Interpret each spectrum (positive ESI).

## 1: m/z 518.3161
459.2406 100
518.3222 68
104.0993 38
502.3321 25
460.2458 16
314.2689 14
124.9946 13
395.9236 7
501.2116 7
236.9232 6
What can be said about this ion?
Best ion formula, uncertain: C24H50NNaO7P+. This scan alone may not settle the call. Some main peaks are unassigned, so the spectrum may be mixed. tR 900 s.

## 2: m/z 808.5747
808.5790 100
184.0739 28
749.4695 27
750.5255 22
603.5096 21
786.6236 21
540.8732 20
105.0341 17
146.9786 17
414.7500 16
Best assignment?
Ion formula C44H84NNaO8P+; adduct and structure open. Another ion of the same compound would help confirm this. tR 969 s.

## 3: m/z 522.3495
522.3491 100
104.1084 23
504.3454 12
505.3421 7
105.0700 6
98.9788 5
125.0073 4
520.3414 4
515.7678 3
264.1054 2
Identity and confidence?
Ion formula C26H53NO7P+; adduct and structure open. This scan alone may not settle the call. tR 966 s.

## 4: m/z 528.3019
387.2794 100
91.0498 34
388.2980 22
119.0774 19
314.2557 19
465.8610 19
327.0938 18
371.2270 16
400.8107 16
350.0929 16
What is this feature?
Best ion formula, uncertain: C27H47NO7P+. This scan alone may not settle the call. tR 902 s.

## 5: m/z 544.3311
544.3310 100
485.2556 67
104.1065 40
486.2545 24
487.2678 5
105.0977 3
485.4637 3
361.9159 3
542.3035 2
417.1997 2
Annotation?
Best ion formula, uncertain: C26H52NNaO7P+. This scan alone may not settle the call. tR 946 s.

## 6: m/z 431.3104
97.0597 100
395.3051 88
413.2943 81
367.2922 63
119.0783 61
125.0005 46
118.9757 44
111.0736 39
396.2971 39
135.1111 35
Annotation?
Neutral losses: CH2O2 + H2O to 367.2922. Low-mass fragments fit 135.1111 C5H15N2O2+. No confident formula. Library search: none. tR 891 s.

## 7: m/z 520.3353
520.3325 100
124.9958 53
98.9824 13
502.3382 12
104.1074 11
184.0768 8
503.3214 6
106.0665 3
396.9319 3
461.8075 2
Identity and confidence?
Best ion formula, uncertain: C26H51NO7P+. tR 864 s.

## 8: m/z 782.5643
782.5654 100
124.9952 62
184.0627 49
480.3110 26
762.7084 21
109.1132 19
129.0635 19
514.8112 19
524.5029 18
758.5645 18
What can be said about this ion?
Best ion formula, uncertain: C44H81NO8P+. tR 938 s.

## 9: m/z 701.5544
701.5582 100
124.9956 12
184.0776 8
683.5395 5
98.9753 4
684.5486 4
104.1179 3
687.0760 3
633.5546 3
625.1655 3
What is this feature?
Best ion formula, uncertain: C39H78N2O6P+. tR 1012 s.

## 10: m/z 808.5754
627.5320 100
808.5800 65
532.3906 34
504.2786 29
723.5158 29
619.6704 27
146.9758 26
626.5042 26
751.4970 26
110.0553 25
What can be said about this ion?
Best ion formula, uncertain: C44H84NNaO8P+. Another ion of the same compound would help confirm this. tR 940 s.

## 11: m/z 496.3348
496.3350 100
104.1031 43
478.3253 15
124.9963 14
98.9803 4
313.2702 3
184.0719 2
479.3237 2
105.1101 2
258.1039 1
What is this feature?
Ion formula C24H51NO7P+; adduct and structure open. tR 930 s.

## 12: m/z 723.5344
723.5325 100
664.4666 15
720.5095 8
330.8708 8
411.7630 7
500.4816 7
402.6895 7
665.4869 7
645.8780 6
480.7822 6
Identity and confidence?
Best ion formula, uncertain: C39H77N2NaO6P+. Another ion of the same compound would help confirm this. tR 934 s.

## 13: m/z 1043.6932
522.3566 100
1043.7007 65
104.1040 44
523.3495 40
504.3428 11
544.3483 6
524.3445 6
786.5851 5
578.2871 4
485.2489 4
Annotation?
Ion formula C52H105N2O14P2+; adduct and structure open. Some main peaks are unassigned, so the spectrum may be mixed. tR 949 s.

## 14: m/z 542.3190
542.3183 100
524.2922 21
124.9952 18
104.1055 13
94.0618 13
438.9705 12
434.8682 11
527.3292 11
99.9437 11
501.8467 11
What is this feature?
Low-mass fragments fit 104.1055 C5H14NO+. Possible markers: 104.1055 (choline). No confident formula. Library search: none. tR 834 s.

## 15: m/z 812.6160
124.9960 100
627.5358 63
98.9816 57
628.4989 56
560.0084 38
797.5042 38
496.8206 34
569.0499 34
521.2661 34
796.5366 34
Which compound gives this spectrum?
Best ion formula, uncertain: C46H87NO8P+. tR 996 s.

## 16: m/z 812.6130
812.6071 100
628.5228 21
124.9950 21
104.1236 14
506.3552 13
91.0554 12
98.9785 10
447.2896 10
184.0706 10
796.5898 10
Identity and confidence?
A weak lead: PC 38:3, C46H86NO8P, [M+H]+. tR 964 s.

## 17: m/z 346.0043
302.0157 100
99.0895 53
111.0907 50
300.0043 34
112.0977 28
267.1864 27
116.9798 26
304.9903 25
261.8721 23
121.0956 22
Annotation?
Neutral losses: CO2 to 302.0157. Low-mass fragments fit 121.0956 C4H13N2O2+. No confident formula. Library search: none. tR 822 s.

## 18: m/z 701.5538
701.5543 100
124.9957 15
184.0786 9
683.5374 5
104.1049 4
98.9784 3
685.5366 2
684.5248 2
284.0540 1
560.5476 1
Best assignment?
Ion formula C39H78N2O6P+; adduct and structure open. This scan alone may not settle the call. tR 945 s.

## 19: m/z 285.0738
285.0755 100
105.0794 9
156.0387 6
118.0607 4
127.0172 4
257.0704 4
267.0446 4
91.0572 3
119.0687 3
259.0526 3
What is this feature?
Low-mass fragments fit 119.0687 C5H11O3+. No confident formula. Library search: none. tR 831 s.

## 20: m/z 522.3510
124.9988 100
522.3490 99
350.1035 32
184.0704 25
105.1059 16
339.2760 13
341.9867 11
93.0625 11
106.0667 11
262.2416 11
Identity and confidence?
Best ion formula, uncertain: C26H53NO7P+. This scan alone may not settle the call. tR 933 s.
Peak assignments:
522.3490: precursor
124.9988: C2H6O4P+

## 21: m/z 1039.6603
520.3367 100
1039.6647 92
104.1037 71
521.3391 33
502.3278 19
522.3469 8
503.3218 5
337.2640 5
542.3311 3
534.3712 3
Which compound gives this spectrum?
Best ion formula, uncertain: C52H101N2O14P2+. Another ion of the same compound would help confirm this. Some main peaks are unassigned, so the spectrum may be mixed. tR 880 s.

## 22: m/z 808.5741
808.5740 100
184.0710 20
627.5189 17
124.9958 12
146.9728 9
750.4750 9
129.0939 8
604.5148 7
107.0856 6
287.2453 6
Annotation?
Best ion formula, uncertain: C46H83NO8P+. This scan alone may not settle the call. tR 1005 s.

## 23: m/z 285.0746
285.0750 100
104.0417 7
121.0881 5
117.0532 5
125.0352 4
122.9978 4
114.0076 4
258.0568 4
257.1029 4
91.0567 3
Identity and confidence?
Low-mass fragments fit 117.0532 C5H9O3+. No confident formula. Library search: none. tR 997 s.

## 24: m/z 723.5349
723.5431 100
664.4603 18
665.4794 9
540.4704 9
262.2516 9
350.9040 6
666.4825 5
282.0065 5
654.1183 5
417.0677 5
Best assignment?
Best ion formula, uncertain: C39H77N2NaO6P+. Another ion of the same compound would help confirm this. tR 891 s.

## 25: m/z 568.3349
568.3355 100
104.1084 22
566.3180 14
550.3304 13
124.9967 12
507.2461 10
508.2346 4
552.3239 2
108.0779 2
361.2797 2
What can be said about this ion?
Best ion formula, uncertain: C30H51NO7P+. tR 882 s.

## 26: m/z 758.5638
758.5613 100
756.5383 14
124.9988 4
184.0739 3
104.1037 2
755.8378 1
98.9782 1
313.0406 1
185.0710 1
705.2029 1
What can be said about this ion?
Best ion formula, uncertain: C42H81NO8P+. tR 1014 s.

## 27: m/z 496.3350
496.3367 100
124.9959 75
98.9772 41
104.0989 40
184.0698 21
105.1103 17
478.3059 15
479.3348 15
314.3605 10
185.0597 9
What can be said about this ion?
Best ion formula, uncertain: C24H51NO7P+. This scan alone may not settle the call. tR 894 s.

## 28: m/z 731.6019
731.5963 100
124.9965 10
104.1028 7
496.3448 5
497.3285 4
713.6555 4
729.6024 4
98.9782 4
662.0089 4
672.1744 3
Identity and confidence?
Best ion formula, uncertain: C41H84N2O6P+. tR 927 s.

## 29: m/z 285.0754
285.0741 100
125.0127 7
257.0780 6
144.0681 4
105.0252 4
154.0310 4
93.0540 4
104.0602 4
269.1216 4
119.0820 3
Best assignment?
Low-mass fragments fit 93.0540 C3H9O3+. No confident formula. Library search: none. tR 934 s.

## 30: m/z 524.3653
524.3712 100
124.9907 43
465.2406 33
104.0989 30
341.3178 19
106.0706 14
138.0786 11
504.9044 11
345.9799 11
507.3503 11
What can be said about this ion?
Ion formula C26H55NO7P+; adduct and structure open. This scan alone may not settle the call. Some main peaks are unassigned, so the spectrum may be mixed. tR 1008 s.

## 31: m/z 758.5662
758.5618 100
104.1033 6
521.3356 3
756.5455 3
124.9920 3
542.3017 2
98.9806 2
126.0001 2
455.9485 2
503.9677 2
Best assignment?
Best ion formula, uncertain: C42H81NO8P+. tR 883 s.

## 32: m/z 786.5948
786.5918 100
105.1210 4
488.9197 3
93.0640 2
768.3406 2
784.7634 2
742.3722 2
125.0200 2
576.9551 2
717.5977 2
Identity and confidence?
Best ion formula, uncertain: C44H85NO8P+. This scan alone may not settle the call. tR 820 s.

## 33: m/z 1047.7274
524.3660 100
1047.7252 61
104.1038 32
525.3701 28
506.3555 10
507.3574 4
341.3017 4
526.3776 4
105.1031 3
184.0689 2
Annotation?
Ion formula C52H109N2O14P2+; adduct and structure open. Some main peaks are unassigned, so the spectrum may be mixed. tR 1032 s.

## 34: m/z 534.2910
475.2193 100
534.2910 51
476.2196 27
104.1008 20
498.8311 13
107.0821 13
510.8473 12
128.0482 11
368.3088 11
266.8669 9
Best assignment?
A weak lead: LPC 16:0, C24H50NO7P, [M+K]+. Another ion of the same compound would help confirm this. tR 925 s.
Peak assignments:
534.2910: precursor
476.2196: C20H40KNO7P+ (loss of C4H10)
475.2193: C21H41KO7P+ (loss of C3H9N)

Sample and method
Source: Homo sapiens
Acquired on: micrOTOF-Q II
Study design: Hospitalized patients with moderate or severe COVID-19 were enrolled in a randomized trial of chloroquine plus placebo versus chloroquine plus colchicine. Blood samples were profiled by LC-MS metabolomics to describe the clinical profile and systemic inflammation.
Sample metadata: material: blood; extract: acetonitrile-methanol (1:1); clinical group: COVID-19 (SARS-CoV-2), hospitalized; method: reverse phase C18, ESI positive, micrOTOF-Q II
Dataset: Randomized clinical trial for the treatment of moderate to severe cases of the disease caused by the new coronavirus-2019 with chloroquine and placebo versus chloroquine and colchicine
